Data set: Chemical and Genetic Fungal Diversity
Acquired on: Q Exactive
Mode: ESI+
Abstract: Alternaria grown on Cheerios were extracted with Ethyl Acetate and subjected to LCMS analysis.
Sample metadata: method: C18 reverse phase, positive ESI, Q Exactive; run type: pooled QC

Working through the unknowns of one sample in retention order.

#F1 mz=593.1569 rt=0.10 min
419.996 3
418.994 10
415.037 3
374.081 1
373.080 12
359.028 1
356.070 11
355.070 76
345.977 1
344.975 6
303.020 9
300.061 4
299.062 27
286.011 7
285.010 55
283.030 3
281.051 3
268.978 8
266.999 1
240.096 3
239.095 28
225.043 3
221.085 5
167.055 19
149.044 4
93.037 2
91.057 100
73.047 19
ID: Reads as siloxane background ion.

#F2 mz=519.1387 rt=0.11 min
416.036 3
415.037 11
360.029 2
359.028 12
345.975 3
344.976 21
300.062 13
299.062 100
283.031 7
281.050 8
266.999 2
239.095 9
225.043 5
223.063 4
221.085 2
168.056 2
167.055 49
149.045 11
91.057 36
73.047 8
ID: Reads as siloxane background ion.

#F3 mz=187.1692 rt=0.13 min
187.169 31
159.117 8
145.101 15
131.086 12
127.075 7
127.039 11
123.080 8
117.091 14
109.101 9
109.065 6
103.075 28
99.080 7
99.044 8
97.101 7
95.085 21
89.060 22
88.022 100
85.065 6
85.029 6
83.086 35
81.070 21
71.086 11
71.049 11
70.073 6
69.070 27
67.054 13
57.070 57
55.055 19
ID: Peaks explained: 103.075 C5H11O2+, 83.086 C6H11+, 69.070 C5H9+, 57.070 C4H9+. Ion formula C11H23O2+; adduct and structure open.

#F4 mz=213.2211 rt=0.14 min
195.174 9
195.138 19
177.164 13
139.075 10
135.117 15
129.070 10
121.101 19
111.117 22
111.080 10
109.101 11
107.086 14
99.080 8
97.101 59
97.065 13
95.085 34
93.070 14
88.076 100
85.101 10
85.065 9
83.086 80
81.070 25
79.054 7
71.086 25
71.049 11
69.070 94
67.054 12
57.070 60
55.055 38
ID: Assigned ions: 83.086 C6H11+, 69.070 C5H9+, 57.070 C4H9+. C14H29O+; most likely C14H28O as [M+H]+. No structure assigned. Likely class: Fatty Acyls.

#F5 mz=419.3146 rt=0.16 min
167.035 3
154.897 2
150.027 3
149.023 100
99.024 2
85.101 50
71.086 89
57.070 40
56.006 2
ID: Assigned ions: 149.023 C8H5O3+, 85.101 C6H13+, 71.086 C5H11+, 57.070 C4H9+. C26H43O4+; most likely C26H42O4 as [M+H]+. No structure assigned. Likely class: Benzene and substituted derivatives.
Structure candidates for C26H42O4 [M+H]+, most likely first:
- Diisononyl phthalate, CC(C)CCCCCCOC(=O)c1ccccc1C(=O)OCCCCCCC(C)C (0.30)
- Bis(3,5,5-trimethylhexyl) phthalate, CC(CCOC(=O)c1ccccc1C(=O)OCCC(C)CC(C)(C)C)CC(C)(C)C (0.05)
- bis(2,4-dimethylheptyl) benzene-1,2-dicarboxylate, CCCC(C)CC(C)COC(=O)c1ccccc1C(=O)OCC(C)CC(C)CCC (0.03)
- something else (0.62)

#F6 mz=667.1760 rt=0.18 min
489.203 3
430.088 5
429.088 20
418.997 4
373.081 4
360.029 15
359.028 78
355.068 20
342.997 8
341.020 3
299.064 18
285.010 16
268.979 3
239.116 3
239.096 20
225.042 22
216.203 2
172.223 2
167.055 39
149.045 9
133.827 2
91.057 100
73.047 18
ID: Reads as siloxane background ion.

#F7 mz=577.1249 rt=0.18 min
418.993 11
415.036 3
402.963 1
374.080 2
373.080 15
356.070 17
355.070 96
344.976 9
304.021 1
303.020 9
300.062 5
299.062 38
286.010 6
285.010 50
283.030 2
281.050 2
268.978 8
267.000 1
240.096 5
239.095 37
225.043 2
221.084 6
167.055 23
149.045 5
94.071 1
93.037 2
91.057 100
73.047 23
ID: Reads as siloxane background ion.

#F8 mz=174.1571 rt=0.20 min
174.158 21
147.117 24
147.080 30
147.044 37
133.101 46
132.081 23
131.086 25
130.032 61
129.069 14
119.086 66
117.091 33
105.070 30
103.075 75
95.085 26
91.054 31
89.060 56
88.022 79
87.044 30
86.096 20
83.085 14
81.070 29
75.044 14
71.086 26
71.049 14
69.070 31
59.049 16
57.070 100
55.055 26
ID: No confident match or formula.

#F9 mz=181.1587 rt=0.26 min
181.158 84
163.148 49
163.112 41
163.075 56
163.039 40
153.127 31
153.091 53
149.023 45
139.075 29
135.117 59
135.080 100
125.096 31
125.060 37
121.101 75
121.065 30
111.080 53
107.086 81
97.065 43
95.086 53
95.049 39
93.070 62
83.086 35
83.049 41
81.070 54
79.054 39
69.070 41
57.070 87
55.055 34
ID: Neutral losses: H2O to 163.148, C2H4 to 153.127, C2H6O to 135.117, C4H8 to 125.096. Fragment formulas: 107.086 C8H11+, 93.070 C7H9+, 57.070 C4H9+. Ion formula C12H21O+; adduct and structure open.

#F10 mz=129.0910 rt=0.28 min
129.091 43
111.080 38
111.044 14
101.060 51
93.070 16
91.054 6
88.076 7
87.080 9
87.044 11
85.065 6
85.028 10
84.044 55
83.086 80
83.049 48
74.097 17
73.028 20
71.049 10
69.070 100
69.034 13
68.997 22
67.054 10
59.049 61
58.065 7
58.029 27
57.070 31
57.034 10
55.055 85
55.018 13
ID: Neutral losses: C2H4 to 101.060, CH2O2 to 83.086, C2H6O to 83.049, C2H4O2 to 69.070. Peaks explained: 83.086 C6H11+, 69.070 C5H9+, 55.055 C4H7+. C7H13O2+; most likely C7H12O2 as [M+H]+. No structure assigned.

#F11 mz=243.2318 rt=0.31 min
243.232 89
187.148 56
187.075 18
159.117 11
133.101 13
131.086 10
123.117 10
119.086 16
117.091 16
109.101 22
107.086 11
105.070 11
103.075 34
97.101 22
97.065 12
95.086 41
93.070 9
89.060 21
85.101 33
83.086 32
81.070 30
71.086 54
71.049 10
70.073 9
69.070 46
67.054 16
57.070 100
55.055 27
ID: Assigned ions: 103.075 C5H11O2+, 95.086 C7H11+, 85.101 C6H13+, 71.086 C5H11+, 69.070 C5H9+, 57.070 C4H9+. [M+H]+ of C15H30O2; a weak lead is Pentadecanoic acid, CCCCCCCCCCCCCCC(=O)O or something close to it. Likely class: Fatty Acyls.
Structure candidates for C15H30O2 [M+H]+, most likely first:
- Pentadecanoic acid, CCCCCCCCCCCCCCC(=O)O (0.17)
- something else (0.83)

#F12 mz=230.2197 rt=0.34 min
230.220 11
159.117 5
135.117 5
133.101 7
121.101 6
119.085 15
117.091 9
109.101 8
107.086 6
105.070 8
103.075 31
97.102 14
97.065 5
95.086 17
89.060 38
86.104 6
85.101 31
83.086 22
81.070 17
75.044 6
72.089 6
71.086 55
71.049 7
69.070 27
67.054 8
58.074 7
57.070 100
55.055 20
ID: C14H29O2+; most likely C14H28O2 as [M+H]+. No structure assigned. What was isolated is the M+1 isotope of that ion.

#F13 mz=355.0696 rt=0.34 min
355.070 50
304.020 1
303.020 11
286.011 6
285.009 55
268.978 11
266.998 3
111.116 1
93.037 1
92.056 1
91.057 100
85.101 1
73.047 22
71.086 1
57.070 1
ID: Reads as siloxane background ion.

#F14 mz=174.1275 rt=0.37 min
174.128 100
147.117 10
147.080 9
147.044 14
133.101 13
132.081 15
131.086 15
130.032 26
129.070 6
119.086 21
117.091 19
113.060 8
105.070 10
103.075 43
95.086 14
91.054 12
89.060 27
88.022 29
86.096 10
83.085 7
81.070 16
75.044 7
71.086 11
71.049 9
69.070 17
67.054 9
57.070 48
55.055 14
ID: Neutral losses: HCN to 147.117, C3H6 to 132.081, C2H7N to 129.070. Tentative composition C12H16N+.

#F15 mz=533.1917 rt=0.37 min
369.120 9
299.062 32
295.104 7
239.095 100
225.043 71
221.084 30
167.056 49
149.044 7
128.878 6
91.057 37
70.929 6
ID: Reads as siloxane background ion.
